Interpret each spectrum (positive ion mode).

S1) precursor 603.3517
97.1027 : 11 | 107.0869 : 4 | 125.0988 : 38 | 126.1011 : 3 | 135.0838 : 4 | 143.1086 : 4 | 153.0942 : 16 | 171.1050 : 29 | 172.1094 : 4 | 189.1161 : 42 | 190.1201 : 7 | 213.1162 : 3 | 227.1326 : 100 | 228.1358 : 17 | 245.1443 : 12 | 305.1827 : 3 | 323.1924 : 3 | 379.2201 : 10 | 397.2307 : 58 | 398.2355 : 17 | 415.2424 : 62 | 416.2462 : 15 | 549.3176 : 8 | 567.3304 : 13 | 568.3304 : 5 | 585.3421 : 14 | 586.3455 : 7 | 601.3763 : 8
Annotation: Precursor loses H2O to 585.3421, 2 H2O to 567.3304. By mass alone: 97.1027 C7H13+. No confident formula. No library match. RT 348 s.

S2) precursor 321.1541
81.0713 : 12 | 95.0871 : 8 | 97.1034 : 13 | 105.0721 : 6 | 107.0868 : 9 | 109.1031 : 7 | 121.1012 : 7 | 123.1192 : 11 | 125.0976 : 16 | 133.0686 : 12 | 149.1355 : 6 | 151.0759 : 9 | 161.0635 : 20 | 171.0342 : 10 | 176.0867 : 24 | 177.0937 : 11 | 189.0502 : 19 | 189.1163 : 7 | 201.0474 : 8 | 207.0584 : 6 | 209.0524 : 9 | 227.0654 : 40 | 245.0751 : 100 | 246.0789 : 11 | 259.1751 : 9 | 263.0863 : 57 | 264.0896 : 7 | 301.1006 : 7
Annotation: Reads as metal adduct ion. (p = 0.56). RT 349 s.

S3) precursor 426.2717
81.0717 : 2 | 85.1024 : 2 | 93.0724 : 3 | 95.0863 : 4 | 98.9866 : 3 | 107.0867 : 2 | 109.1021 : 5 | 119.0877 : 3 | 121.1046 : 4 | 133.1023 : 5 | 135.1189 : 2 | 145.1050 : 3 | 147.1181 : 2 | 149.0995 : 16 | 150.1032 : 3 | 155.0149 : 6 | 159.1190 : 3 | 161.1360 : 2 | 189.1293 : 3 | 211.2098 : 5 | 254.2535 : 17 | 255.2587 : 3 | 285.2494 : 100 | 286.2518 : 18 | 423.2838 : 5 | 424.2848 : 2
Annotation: Precursor loses C2H8NO4P to 285.2494. By mass alone: 109.1021 C8H13+. No confident formula. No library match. RT 350 s.

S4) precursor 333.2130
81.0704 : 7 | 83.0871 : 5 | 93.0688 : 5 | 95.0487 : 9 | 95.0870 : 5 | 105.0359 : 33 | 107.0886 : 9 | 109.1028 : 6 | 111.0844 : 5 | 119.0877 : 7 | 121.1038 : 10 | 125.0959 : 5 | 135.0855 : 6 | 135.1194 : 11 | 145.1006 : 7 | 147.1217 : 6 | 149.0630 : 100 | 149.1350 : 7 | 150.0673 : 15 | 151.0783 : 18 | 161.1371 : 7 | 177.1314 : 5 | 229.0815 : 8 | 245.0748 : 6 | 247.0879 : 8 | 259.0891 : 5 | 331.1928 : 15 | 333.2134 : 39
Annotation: By mass alone: 109.1028 C8H13+, 95.0870 C7H11+. No confident formula. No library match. RT 352 s.

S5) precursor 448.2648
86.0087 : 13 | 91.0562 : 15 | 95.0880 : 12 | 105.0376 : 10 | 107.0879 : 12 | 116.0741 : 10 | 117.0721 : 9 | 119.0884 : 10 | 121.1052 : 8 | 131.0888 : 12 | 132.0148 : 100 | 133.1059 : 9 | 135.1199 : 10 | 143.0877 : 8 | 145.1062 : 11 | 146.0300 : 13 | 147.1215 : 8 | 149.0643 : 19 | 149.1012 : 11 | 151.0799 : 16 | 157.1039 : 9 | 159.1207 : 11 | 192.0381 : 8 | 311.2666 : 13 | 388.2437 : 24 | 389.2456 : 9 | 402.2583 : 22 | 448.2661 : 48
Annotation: Precursor loses CH2O2 to 402.2583, C2H4O2 to 388.2437. No confident formula. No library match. RT 362 s.

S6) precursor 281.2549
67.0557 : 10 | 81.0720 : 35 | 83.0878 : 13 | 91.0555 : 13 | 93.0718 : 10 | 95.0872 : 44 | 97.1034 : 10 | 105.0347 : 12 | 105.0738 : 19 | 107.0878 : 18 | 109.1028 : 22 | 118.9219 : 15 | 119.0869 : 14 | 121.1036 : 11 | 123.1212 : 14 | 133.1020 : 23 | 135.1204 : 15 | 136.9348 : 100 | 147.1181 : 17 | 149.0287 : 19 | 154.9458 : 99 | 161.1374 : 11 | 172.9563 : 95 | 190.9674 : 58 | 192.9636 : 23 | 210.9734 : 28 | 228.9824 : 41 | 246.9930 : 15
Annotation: By mass alone: 81.0720 C6H9+, 67.0557 C5H7+. No confident formula. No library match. RT 363 s.

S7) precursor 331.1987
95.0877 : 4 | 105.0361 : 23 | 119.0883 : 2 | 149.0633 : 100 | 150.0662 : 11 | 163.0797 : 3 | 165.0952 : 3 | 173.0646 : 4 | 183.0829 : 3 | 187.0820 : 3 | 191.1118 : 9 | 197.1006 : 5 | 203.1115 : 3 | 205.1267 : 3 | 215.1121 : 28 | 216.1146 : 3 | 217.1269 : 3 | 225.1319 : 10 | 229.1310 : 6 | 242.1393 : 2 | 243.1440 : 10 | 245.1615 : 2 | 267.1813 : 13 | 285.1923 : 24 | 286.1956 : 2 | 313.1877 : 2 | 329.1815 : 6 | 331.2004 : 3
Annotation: Precursor loses CH2O2 to 285.1923, CH2O2 + H2O to 267.1813. No confident formula. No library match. RT 367 s.

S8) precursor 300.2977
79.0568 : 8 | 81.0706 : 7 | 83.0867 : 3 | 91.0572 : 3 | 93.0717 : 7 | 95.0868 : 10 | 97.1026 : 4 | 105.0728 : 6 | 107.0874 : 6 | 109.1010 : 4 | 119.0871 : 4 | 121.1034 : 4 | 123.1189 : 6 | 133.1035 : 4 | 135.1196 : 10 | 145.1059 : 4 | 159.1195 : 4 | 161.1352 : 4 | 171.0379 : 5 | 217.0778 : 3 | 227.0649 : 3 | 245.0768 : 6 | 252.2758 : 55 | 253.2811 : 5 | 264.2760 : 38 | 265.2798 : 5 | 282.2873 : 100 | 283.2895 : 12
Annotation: Precursor loses H2O to 282.2873, 2 H2O to 264.2760. By mass alone: 95.0868 C7H11+, 93.0717 C7H9+, 81.0706 C6H9+. No confident formula. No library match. RT 368 s.

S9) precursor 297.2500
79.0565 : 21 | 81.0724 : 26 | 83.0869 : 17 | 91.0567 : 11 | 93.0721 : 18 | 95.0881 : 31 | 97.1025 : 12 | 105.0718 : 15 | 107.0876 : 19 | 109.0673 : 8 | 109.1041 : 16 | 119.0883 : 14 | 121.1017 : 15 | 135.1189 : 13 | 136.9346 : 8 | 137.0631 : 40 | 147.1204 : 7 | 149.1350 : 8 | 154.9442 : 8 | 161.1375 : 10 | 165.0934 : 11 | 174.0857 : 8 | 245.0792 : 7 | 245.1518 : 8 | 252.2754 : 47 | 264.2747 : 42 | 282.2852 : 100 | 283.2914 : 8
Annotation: By mass alone: 97.1025 C7H13+, 83.0869 C6H11+. No confident formula. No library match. RT 369 s.

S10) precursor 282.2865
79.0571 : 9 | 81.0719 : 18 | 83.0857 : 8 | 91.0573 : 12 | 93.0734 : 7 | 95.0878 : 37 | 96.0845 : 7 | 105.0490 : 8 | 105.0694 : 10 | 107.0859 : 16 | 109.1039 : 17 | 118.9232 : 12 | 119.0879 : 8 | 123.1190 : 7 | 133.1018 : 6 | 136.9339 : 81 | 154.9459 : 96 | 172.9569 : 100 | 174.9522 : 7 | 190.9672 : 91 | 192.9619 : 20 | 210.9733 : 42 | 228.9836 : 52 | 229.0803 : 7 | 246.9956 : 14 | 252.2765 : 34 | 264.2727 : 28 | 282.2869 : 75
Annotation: Precursor loses CH2O to 252.2765. By mass alone: 81.0719 C6H9+. No confident formula. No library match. RT 369 s.

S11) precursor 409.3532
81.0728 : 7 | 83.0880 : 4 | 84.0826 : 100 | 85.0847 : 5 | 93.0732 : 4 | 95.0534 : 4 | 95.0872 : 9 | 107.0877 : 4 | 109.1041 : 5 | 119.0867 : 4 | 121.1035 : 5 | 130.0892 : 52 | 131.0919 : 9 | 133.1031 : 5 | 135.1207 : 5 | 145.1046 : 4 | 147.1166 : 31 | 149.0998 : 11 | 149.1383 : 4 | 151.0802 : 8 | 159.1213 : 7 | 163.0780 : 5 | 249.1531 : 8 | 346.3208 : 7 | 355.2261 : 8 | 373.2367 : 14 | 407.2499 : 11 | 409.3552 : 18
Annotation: By mass alone: 95.0872 C7H11+, 84.0826 C5H10N+. Possible markers: 84.0826 (lysine or pipecolate immonium). No confident formula. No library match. RT 373 s.

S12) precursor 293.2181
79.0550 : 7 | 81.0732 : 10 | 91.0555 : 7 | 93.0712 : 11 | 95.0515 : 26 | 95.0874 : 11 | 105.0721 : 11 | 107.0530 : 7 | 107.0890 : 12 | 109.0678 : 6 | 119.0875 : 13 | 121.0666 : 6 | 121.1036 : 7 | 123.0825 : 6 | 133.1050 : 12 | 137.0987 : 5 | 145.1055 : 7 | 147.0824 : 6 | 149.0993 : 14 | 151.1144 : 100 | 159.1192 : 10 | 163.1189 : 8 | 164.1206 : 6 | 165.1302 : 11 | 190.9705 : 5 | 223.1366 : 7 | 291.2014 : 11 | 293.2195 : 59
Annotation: By mass alone: 93.0712 C7H9+, 79.0550 C6H7+. No confident formula. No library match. RT 373 s.

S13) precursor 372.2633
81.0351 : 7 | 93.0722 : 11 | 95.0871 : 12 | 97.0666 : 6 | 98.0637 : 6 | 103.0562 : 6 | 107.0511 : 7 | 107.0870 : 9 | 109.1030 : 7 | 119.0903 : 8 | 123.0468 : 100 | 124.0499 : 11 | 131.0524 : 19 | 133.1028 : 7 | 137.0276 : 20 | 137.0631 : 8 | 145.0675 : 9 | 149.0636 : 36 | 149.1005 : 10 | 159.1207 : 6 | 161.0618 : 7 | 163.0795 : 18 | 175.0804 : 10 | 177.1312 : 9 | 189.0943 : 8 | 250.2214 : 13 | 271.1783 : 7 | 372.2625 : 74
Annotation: By mass alone: 109.1030 C8H13+, 107.0870 C8H11+, 95.0871 C7H11+. No confident formula. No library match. RT 375 s.

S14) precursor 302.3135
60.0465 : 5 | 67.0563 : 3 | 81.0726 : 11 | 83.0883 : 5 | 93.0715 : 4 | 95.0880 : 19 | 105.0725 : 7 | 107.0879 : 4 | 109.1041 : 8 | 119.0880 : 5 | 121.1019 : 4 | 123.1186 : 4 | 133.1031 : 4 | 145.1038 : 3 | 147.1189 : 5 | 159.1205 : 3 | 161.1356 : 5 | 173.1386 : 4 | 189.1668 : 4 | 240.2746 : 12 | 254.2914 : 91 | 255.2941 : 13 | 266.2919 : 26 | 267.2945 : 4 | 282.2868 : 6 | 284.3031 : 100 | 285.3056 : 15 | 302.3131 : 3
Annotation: Precursor loses H2O to 284.3031, 2 H2O to 266.2919. No confident formula. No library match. RT 379 s.

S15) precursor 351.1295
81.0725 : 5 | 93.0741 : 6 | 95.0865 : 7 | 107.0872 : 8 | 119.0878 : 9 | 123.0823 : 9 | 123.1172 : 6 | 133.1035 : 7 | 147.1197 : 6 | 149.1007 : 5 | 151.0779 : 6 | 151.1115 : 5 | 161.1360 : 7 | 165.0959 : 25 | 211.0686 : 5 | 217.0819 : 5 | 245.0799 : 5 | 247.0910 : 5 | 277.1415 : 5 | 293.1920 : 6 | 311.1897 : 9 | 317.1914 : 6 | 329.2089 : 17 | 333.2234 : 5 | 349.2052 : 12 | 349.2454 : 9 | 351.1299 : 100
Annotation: By mass alone: 123.0823 C8H11O+, 107.0872 C8H11+, 95.0865 C7H11+. No confident formula. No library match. RT 380 s.

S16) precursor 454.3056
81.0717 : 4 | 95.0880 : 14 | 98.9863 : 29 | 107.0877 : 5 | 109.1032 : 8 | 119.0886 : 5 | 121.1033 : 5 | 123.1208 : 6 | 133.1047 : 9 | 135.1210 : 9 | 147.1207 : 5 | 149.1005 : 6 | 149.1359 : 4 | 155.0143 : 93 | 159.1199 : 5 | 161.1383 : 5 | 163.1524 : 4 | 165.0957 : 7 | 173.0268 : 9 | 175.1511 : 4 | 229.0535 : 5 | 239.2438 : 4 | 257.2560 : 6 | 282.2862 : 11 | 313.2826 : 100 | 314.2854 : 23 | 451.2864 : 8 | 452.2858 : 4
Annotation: Precursor loses C2H8NO4P to 313.2826. By mass alone: 121.1033 C9H13+, 109.1032 C8H13+. No confident formula. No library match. RT 381 s.

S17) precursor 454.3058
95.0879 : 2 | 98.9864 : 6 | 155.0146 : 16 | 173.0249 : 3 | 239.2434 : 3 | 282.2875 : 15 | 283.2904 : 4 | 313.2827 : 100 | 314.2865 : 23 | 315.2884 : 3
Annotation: Precursor loses C2H8NO4P to 313.2827. Candidate ion formulas, none certain: C27H40N3O3+ (score 0.09, explains 67%). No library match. RT 384 s.

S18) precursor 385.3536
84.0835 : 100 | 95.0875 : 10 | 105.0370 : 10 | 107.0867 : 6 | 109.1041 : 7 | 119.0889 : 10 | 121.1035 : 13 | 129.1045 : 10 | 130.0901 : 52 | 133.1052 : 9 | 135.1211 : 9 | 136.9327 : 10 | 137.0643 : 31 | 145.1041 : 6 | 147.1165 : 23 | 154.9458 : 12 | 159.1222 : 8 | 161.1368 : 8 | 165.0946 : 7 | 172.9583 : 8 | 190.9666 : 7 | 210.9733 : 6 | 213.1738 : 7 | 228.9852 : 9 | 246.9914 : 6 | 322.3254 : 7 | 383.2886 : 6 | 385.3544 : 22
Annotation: By mass alone: 107.0867 C8H11+, 95.0875 C7H11+. No confident formula. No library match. RT 385 s.

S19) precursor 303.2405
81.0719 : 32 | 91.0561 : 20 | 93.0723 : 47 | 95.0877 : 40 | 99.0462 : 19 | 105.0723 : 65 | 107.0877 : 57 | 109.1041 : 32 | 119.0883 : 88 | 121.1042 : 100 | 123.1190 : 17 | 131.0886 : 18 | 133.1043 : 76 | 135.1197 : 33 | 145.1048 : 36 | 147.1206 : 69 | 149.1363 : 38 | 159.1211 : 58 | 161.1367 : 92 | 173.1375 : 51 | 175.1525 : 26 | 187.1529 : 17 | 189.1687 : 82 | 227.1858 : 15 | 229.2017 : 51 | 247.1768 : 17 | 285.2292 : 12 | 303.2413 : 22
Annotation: Precursor loses H2O to 285.2292, C4H8 to 247.1768. By mass alone: 123.1190 C9H15+, 81.0719 C6H9+. No confident formula. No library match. RT 386 s.

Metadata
Organism or sample type: Homo sapiens
Instrument: impact
Material: feces
Method: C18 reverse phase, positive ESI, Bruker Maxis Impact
Clinical group: type 1 diabetes
Extract: methanol-water (1:1)
Data set: SEED Grants - - Fecal
